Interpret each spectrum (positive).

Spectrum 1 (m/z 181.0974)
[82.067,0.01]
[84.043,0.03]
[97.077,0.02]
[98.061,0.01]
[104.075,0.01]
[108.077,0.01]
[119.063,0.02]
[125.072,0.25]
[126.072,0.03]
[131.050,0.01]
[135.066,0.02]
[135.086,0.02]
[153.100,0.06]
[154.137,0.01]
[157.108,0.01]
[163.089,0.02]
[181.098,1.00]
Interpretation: Composition C9H13N2O2+; not identified further. A better scan would help confirm this. (p = 0.97). RT 135 s.
Peak assignments: m/z 181.098 C9H13N2O2+ precursor; m/z 125.072 C6H9N2O+ (C3H4O lost); m/z 98.061 C5H8NO+ (C4H5NO lost); m/z 97.077 C5H9N2+ (C4H4O2 lost); m/z 84.043 C4H6NO+ (C5H7NO lost); m/z 82.067 C5H8N+ (C4H5NO2 lost)

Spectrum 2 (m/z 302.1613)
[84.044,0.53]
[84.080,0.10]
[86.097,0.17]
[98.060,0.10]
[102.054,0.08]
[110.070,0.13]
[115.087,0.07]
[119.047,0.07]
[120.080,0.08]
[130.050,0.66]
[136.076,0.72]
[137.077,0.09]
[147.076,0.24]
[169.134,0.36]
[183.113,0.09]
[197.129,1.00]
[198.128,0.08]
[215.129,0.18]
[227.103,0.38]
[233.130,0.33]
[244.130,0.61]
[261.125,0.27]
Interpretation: Low-mass fragments fit 115.087 C5H11N2O+, 102.054 C4H8NO2+, 86.097 C5H12N+, 84.080 C5H10N+. Possible markers: 86.097 (leucine or isoleucine immonium). Ranked ion formulas (unconfirmed): C15H20N5O2+ (score 0.46, explains 86%). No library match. RT 135 s.

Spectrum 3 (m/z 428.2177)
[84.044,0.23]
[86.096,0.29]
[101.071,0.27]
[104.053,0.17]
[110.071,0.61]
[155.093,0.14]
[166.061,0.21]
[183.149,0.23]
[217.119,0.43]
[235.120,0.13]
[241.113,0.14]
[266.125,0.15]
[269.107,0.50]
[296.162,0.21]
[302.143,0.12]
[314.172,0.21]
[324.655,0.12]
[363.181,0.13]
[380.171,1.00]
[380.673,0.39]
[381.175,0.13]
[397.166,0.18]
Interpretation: Low-mass fragments fit 101.071 C4H9N2O+, 86.096 C5H12N+. Possible markers: 86.096 (leucine or isoleucine immonium). Ranked ion formulas (unconfirmed): C23H30N3O5+ (score 0.31, explains 83%). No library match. RT 137 s.

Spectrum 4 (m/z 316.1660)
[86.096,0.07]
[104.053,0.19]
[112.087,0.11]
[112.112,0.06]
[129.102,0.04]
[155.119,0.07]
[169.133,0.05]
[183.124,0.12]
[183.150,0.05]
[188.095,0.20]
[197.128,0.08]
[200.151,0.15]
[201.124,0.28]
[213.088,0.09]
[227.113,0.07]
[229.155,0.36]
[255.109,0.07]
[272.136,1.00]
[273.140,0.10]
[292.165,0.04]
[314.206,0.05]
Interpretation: Low-mass fragments fit 112.112 C7H14N+, 86.096 C5H12N+. Formula: undetermined. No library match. RT 138 s.

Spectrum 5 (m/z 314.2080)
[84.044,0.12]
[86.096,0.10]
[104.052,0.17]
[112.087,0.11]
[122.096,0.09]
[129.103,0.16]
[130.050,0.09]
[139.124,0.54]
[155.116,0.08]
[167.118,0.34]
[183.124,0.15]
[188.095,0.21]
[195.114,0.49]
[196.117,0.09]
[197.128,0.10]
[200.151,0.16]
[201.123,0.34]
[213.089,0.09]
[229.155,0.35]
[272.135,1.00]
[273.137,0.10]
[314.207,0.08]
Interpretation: Composition C15H28N3O4+; not identified further. Class: Carboxylic acids and derivatives. A better scan would help confirm this. (p = 0.97). RT 138 s.
Peak assignments: m/z 314.207 C15H28N3O4+ precursor; m/z 229.155 C11H21N2O3+ (C4H7NO lost); m/z 213.089 C9H13N2O4+ (C6H15N lost); m/z 201.123 C9H17N2O3+ (C6H11NO lost); m/z 197.128 C10H17N2O2+ (C5H11NO2 lost); m/z 195.114 C10H15N2O2+ (C5H13NO2 lost); m/z 167.118 C9H15N2O+ (C6H13NO3 lost); m/z 155.116 C8H15N2O+ (C7H13NO3 lost); m/z 139.124 C8H15N2+ (C7H13NO4 lost); m/z 130.050 C5H8NO3+ (C10H20N2O lost); m/z 129.103 C6H13N2O+ (C9H15NO3 lost); m/z 122.096 C8H12N+ (C7H16N2O4 lost); m/z 112.087 C5H10N3+; m/z 86.096 C5H12N+; m/z 84.044 C4H6NO+

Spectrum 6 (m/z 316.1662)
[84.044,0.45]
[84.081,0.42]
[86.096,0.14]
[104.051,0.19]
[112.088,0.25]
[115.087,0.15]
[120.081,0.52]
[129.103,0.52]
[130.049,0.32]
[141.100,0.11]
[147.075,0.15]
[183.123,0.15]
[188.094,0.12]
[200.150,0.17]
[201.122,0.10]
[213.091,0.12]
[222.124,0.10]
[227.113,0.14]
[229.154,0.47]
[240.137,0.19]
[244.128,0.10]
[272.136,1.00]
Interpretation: Ion formula probably C17H22N3O3+. This ion alone may not settle the call. (p = 0.59). RT 140 s.
Peak assignments: m/z 240.137 C16H18NO+ (CH4N2O2 lost); m/z 222.124 C11H16N3O2+ (C6H6O lost); m/z 213.091 C14H13O2+ (C3H9N3O lost); m/z 201.122 C9H17N2O3+ (C8H5N lost); m/z 147.075 C5H11N2O3+ (C12H11N lost); m/z 130.049 C5H8NO3+ (C12H14N2 lost); m/z 129.103 C6H13N2O+ (C11H9NO2 lost); m/z 120.081 C8H10N+ (C9H12N2O3 lost); m/z 115.087 C5H11N2O+; m/z 112.088 C5H10N3+; m/z 86.096 C5H12N+; m/z 84.081 C5H10N+; m/z 84.044 C4H6NO+

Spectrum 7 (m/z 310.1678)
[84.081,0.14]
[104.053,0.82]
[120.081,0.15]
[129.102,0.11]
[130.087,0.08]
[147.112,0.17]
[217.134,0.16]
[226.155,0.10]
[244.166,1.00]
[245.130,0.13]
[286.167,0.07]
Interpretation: Ion formula probably C16H24NO5+. May be an in-source fragment. RT 142 s.

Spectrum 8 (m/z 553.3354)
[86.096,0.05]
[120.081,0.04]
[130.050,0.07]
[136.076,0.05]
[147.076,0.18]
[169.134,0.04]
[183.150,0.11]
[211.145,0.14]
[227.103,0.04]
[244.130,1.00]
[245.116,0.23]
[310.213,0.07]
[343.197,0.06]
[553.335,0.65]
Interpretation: Tentatively CC(C)CC(N)C(=O)N1CCCC1C(=O)NC(C(=O)N1CCCC1C(=O)NC(CCC(N)=O)C(=O)O)C(C)C or a related isomer (C26H44N6O7, [M+H]+). (p = 0.58). RT 142 s.
Chance of each structure for C26H44N6O7 [M+H]+: 58% CC(C)CC(N)C(=O)N1CCCC1C(=O)NC(C(=O)N1CCCC1C(=O)NC(CCC(N)=O)C(=O)O)C(C)C; 5% CCC(C)C(N)C(=O)N1CCCC1C(=O)NC(C(=O)N1CCCC1C(=O)NC(CCC(N)=O)C(=O)O)C(C)C (in silico); 37% none of these
Peak assignments: m/z 553.335 C26H45N6O7+ precursor; m/z 343.197 C15H27N4O5+; m/z 310.213 C16H28N3O3+; m/z 244.130 C10H18N3O4+; m/z 211.145 C11H19N2O2+; m/z 183.150 C10H19N2O+; m/z 169.134 C9H17N2O+; m/z 147.076 C5H11N2O3+; m/z 136.076 C8H10NO+; m/z 130.050 C5H8NO3+; m/z 120.081 C8H10N+; m/z 86.096 C5H12N+

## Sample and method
Source given for the study: Escherichia coli
Instrument: maXis 4G
Preparation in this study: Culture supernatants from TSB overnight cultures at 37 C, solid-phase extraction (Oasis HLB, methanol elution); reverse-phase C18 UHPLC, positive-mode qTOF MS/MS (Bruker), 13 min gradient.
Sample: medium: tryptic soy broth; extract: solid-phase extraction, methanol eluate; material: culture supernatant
Study: AMG Bloom Attack
Keywords: bacteria, cultures, bloom
